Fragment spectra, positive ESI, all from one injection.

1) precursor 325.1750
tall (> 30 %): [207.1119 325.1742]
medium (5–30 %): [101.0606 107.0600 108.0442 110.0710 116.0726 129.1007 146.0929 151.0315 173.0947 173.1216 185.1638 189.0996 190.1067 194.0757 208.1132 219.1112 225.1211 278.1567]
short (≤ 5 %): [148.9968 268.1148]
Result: Best ion formula, uncertain: C16H25N2O5+. Confidence 0.84. RT = 150 s.
Peak formulas, by exact mass: 101.0606 C5H9O2+; 107.0600 C6H7N2+; 108.0442 C6H6NO+; 129.1007 C6H13N2O+; 173.0947 C12H13O+; 185.1638 C10H21N2O+; 190.1067 C8H16NO4+; 207.1119 C11H15N2O2+; 219.1112 C12H15N2O2+; 225.1211 C11H17N2O3+; 268.1148 C13H18NO5+; 325.1742 C16H25N2O5+ (precursor)

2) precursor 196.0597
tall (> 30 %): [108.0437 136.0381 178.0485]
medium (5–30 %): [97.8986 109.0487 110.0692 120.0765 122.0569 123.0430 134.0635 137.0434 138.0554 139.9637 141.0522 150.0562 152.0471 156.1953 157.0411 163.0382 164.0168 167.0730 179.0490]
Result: Ion C9H10NO4+, likely [M+H]+ of C9H9NO4; structure open. Confidence 0.74. RT = 95 s.
Chance of each structure for C9H9NO4 [M+H]+: N-Acetyl Mesalazine, CC(=O)Nc1ccc(O)c(C(=O)O)c1 0.28; 4-hydroxy-2-methoxy-1,4-benzoxazin-3-one, COC1Oc2ccccc2N(O)C1=O 0.04; 4-acetamidosalicylic acid, CC(=O)Nc1ccc(C(=O)O)c(O)c1 0.03; not listed 0.65
Peak formulas, by exact mass: 108.0437 C6H6NO+; 123.0430 C7H7O2+; 136.0381 C7H6NO2+; 138.0554 C7H8NO2+; 141.0522 C7H9O3+; 150.0562 C8H8NO2+; 178.0485 C9H8NO3+

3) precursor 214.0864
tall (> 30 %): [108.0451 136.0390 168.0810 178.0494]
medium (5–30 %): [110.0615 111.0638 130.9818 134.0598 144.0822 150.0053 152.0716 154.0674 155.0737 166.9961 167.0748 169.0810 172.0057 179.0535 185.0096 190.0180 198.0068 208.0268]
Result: Best ion formula, uncertain: C13H12NO2+. This ion alone may not settle the call. Confidence 0.80. RT = 134 s.
Peak formulas, by exact mass: 108.0451 C6H6NO+; 110.0615 C6H8NO+; 134.0598 C8H8NO+; 136.0390 C7H6NO2+; 168.0810 C12H10N+

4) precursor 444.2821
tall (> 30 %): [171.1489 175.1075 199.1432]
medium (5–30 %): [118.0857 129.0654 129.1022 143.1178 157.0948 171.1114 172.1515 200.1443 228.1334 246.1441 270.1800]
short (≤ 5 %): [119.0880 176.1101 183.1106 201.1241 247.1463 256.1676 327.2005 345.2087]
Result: Ion C20H38N5O6+, likely [M+H]+ of C20H37N5O6; structure open. Confidence 0.90. RT = 159 s.
Chance of each structure for C20H37N5O6 [M+H]+: CC(NC(=O)C(NC(=O)C(N)C(C)C)C(C)C)C(=O)NCC(=O)NC(C(=O)O)C(C)C (in silico) 0.19; not listed 0.81
Peak formulas, by exact mass: 118.0857 C5H12NO2+; 129.0654 C5H9N2O2+; 129.1022 C6H13N2O+; 143.1178 C7H15N2O+; 171.1114 C8H15N2O2+; 171.1489 C9H19N2O+; 175.1075 C7H15N2O3+; 199.1432 C10H19N2O2+; 201.1241 C9H17N2O3+; 228.1334 C10H18N3O3+; 246.1441 C10H20N3O4+; 270.1800 C13H24N3O3+; 345.2087 C15H29N4O5+

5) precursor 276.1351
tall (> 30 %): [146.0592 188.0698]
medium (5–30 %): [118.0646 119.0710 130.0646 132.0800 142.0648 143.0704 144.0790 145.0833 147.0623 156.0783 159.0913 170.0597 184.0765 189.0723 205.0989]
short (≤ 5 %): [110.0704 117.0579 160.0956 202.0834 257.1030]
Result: Tentatively Alanyl-tryptophan, CC(N)C(=O)NC(Cc1c[nH]c2ccccc12)C(=O)O or a related isomer (C14H17N3O3, [M+H]+). Confidence 0.69. RT = 129 s.
Chance of each structure for C14H17N3O3 [M+H]+: Alanyl-tryptophan, CC(N)C(=O)NC(Cc1c[nH]c2ccccc12)C(=O)O 0.69; not listed 0.31
Peak formulas, by exact mass: 110.0704 C5H8N3+; 118.0646 C8H8N+; 119.0710 C5H11O3+; 130.0646 C9H8N+; 132.0800 C9H10N+; 142.0648 C10H8N+; 143.0704 C7H11O3+; 144.0790 C10H10N+; 146.0592 C9H8NO+; 159.0913 C10H11N2+; 170.0597 C11H8NO+; 184.0765 C12H10NO+; 188.0698 C11H10NO2+; 202.0834 C12H12NO2+; 205.0989 C11H13N2O2+

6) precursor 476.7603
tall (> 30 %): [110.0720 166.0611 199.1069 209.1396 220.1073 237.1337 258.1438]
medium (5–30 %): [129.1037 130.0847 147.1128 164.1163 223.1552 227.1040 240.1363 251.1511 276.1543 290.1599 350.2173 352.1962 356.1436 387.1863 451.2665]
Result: Small ions: 129.1037 C6H13N2O+. RT = 124 s

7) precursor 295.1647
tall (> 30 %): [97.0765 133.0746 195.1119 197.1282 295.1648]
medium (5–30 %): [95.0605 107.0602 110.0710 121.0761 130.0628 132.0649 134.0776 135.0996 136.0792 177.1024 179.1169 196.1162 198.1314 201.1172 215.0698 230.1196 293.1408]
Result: Ion formula C15H23N2O4+; adduct and structure open. This scan alone may not settle the call. Confidence 0.95. RT = 156 s.
Peak formulas, by exact mass: 95.0605 C5H7N2+; 97.0765 C5H9N2+; 107.0602 C6H7N2+; 121.0761 C7H9N2+; 132.0649 C5H10NO3+; 133.0746 C8H9N2+; 135.0996 C6H15O3+; 177.1024 C10H13N2O+; 179.1169 C10H15N2O+; 195.1119 C10H15N2O2+; 197.1282 C10H17N2O2+; 295.1648 C15H23N2O4+ (precursor)

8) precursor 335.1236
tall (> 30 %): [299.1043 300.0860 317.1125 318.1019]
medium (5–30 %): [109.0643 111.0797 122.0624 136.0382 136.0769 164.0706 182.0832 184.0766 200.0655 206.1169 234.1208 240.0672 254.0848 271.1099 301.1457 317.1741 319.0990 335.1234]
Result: Ion formula C16H19N2O6+; adduct and structure open. This scan alone may not settle the call. Confidence 0.95. RT = 161 s.
Peak formulas, by exact mass: 109.0643 C7H9O+; 111.0797 C7H11O+; 136.0382 C7H6NO2+; 136.0769 C8H10NO+; 164.0706 C9H10NO2+; 184.0766 C12H10NO+; 206.1169 C12H16NO2+; 240.0672 C14H10NO3+; 271.1099 C15H15N2O3+; 299.1043 C16H15N2O4+; 300.0860 C16H14NO5+; 317.1125 C16H17N2O5+; 335.1234 C16H19N2O6+ (precursor)

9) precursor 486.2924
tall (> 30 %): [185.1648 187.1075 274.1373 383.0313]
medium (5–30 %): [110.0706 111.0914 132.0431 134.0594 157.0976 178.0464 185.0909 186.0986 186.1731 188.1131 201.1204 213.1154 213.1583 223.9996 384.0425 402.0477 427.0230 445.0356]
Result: Ion C22H40N5O7+, likely [M+H]+ of C22H39N5O7; structure open. Likely class: Polypeptides. This scan alone may not settle the call. Confidence 0.93. RT = 121 s.
Chance of each structure for C22H39N5O7 [M+H]+: CC(C)CC(NC(=O)C(N)C(C)C)C(=O)NC(CO)C(=O)N1CCCC1C(=O)NC(C)C(=O)O 0.30; CCC(C)C(NC(=O)C(N)C(C)C)C(=O)NC(CO)C(=O)N1CCCC1C(=O)NC(C)C(=O)O (in silico) 0.05; not listed 0.65
Peak formulas, by exact mass: 110.0706 C5H8N3+; 111.0914 C6H11N2+; 132.0431 C8H6NO+; 134.0594 C8H8NO+; 157.0976 C7H13N2O2+; 178.0464 C4H8N3O5+; 185.0909 C8H13N2O3+; 185.1648 C10H21N2O+; 186.0986 C6H12N5O2+; 187.1075 C8H15N2O3+; 213.1583 C11H21N2O2+

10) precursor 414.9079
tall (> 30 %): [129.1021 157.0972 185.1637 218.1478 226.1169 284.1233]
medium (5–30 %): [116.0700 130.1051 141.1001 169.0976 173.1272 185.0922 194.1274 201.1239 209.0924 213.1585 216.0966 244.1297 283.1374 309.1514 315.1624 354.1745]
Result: Small ions: 116.0700 C5H10NO2+. RT = 156 s

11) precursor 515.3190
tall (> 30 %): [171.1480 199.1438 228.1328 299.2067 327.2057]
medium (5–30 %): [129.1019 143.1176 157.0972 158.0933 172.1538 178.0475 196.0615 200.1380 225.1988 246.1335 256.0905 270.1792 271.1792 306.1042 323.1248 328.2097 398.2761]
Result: Ion C23H43N6O7+, likely [M+H]+ of C23H42N6O7; structure open. Confidence 0.88. RT = 139 s.
Chance of each structure for C23H42N6O7 [M+H]+: CC(NC(=O)C(NC(=O)CNC(=O)C(C)NC(=O)C(NC(=O)C(N)C(C)C)C(C)C)C(C)C)C(=O)O (in silico) 0.17; not listed 0.83
Peak formulas, by exact mass: 129.1019 C6H13N2O+; 143.1176 C7H15N2O+; 157.0972 C7H13N2O2+; 171.1480 C9H19N2O+; 199.1438 C10H19N2O2+; 200.1380 C9H18N3O2+; 228.1328 C10H18N3O3+; 271.1792 C17H23N2O+; 299.2067 C14H27N4O3+; 306.1042 C9H16N5O7+; 327.2057 C20H27N2O2+; 398.2761 C19H36N5O4+

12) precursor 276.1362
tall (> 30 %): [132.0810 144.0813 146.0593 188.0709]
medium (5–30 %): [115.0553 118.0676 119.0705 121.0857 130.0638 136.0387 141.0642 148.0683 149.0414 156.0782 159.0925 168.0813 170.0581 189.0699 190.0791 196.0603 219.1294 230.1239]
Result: Best ion formula, uncertain: C14H18N3O3+. Confidence 0.59. RT = 108 s.
Chance of each structure for C14H17N3O3 [M+H]+: Alanyl-tryptophan, CC(N)C(=O)NC(Cc1c[nH]c2ccccc12)C(=O)O 0.40; tryptophylalanine, CC(NC(=O)C(N)Cc1c[nH]c2ccccc12)C(=O)O 0.03; not listed 0.57
Peak formulas, by exact mass: 115.0553 C9H7+; 121.0857 C5H13O3+; 130.0638 C9H8N+; 132.0810 C9H10N+; 136.0387 C7H6NO2+; 141.0642 C6H9N2O2+; 144.0813 C10H10N+; 146.0593 C9H8NO+; 159.0925 C10H11N2+; 168.0813 C12H10N+; 170.0581 C11H8NO+; 188.0709 C11H10NO2+

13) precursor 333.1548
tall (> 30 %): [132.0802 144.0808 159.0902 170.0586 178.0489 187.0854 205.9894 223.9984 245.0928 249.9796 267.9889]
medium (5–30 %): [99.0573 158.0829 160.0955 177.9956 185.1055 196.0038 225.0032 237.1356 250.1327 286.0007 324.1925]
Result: Ion C16H21N4O4+, likely [M+H]+ of C16H20N4O4; structure open. Confidence 0.80. RT = 113 s.
Chance of each structure for C16H20N4O4 [M+H]+: CC(N)C(=O)NC(Cc1c[nH]c2ccccc12)C(=O)NCC(=O)O 0.20; CC(NC(=O)C(N)Cc1c[nH]c2ccccc12)C(=O)NCC(=O)O 0.17; tryptophylglutamine, NC(=O)CCC(NC(=O)C(N)Cc1c[nH]c2ccccc12)C(=O)O 0.12; Tryptophyl-Gamma-glutamate, NC(CCC(=O)NC(=O)C(N)Cc1c[nH]c2ccccc12)C(=O)O 0.05; not listed 0.46
Peak formulas, by exact mass: 132.0802 C9H10N+; 144.0808 C10H10N+; 159.0902 C10H11N2+; 170.0586 C11H8NO+; 178.0489 C9H8NO3+; 185.1055 C12H13N2+; 187.0854 C11H11N2O+; 237.1356 C11H17N4O2+; 245.0928 C13H13N2O3+

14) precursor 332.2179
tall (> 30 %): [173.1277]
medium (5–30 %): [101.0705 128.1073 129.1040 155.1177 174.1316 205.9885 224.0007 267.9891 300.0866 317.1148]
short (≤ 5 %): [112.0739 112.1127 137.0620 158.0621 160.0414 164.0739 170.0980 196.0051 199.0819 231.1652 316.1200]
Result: Ion C15H30N3O5+, likely [M+H]+ of C15H29N3O5; structure open. Likely class: Carboxylic acids and derivatives. This scan alone may not settle the call. Confidence 0.93. RT = 142 s.
Peak formulas, by exact mass: 101.0705 C4H9N2O+; 112.0739 C6H10NO+; 128.1073 C7H14NO+; 155.1177 C8H15N2O+; 173.1277 C8H17N2O2+

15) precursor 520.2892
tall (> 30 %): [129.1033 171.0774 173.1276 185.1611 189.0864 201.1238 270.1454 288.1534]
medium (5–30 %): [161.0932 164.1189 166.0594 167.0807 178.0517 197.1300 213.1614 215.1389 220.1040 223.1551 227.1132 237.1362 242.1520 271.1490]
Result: Small ions: 129.1033 C6H13N2O+. RT = 123 s

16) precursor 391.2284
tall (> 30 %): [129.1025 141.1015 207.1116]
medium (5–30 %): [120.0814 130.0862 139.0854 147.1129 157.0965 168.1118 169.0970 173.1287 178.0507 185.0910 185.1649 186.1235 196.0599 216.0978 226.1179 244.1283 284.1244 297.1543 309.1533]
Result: No annotation. RT = 146 s

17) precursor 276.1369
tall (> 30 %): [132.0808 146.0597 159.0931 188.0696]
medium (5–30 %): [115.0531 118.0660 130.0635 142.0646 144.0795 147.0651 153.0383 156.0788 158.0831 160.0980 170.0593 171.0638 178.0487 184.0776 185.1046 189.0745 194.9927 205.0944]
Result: Tentatively Alanyl-tryptophan, CC(N)C(=O)NC(Cc1c[nH]c2ccccc12)C(=O)O or a related isomer (C14H17N3O3, [M+H]+). Confidence 0.67. RT = 109 s.
Chance of each structure for C14H17N3O3 [M+H]+: Alanyl-tryptophan, CC(N)C(=O)NC(Cc1c[nH]c2ccccc12)C(=O)O 0.67; not listed 0.33
Peak formulas, by exact mass: 115.0531 C9H7+; 118.0660 C8H8N+; 130.0635 C9H8N+; 132.0808 C9H10N+; 142.0646 C10H8N+; 144.0795 C10H10N+; 146.0597 C9H8NO+; 156.0788 C11H10N+; 170.0593 C11H8NO+; 178.0487 C9H8NO3+; 188.0696 C11H10NO2+; 205.0944 C11H13N2O2+

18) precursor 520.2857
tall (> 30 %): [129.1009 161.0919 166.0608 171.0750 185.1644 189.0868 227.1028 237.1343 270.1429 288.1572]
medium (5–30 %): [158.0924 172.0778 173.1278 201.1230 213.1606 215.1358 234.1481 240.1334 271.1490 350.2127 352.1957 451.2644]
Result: Tentative formulas, best first: C23H42N3O10+, score 0.33. RT = 129 s

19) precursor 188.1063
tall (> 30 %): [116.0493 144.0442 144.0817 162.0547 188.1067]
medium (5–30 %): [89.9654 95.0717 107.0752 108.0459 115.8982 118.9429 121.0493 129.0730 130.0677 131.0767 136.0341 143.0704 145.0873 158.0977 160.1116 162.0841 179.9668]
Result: Ion C12H14NO+, likely [M+H]+ of C12H13NO; structure open. Confidence 0.75. RT = 104 s.
Peak formulas, by exact mass: 108.0459 C6H6NO+; 116.0493 C8H6N+; 144.0442 C9H6NO+; 144.0817 C10H10N+; 158.0977 C11H12N+; 160.1116 C11H14N+; 188.1067 C12H14NO+ (precursor)

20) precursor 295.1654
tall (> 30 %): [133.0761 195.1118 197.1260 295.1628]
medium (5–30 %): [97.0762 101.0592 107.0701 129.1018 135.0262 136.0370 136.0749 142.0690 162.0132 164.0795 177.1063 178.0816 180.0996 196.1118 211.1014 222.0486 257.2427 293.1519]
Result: Ion formula C15H23N2O4+; adduct and structure open. This scan alone may not settle the call. Confidence 0.94. RT = 152 s.
Peak formulas, by exact mass: 97.0762 C5H9N2+; 101.0592 C5H9O2+; 107.0701 C4H11O3+; 129.1018 C6H13N2O+; 133.0761 C8H9N2+; 136.0370 C7H6NO2+; 136.0749 C8H10NO+; 180.0996 C10H14NO2+; 195.1118 C10H15N2O2+; 196.1118 C14H14N+; 197.1260 C10H17N2O2+; 295.1628 C15H23N2O4+ (precursor)

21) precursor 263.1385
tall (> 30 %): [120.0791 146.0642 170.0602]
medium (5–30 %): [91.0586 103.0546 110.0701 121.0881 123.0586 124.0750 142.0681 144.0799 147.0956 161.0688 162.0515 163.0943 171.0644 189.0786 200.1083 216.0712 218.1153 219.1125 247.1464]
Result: Best ion formula, uncertain: C14H19N2O3+. Confidence 0.52. RT = 119 s.
Peak formulas, by exact mass: 103.0546 C8H7+; 124.0750 C7H10NO+; 144.0799 C10H10N+; 161.0688 C9H9N2O+; 170.0602 C11H8NO+; 200.1083 C13H14NO+; 218.1153 C13H16NO2+; 219.1125 C12H15N2O2+

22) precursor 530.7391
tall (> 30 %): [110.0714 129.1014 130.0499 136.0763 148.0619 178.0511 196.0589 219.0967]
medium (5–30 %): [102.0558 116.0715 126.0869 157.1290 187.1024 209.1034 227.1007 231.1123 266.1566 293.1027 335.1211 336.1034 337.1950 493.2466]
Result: Small ions: 116.0715 C5H10NO2+, 102.0558 C4H8NO2+. RT = 137 s

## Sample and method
Sample origin: Homo sapiens
Acquired on: maXis
Study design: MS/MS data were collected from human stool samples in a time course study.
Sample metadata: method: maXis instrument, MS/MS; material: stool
Dataset: Human Stool Study from Human Stool
Repository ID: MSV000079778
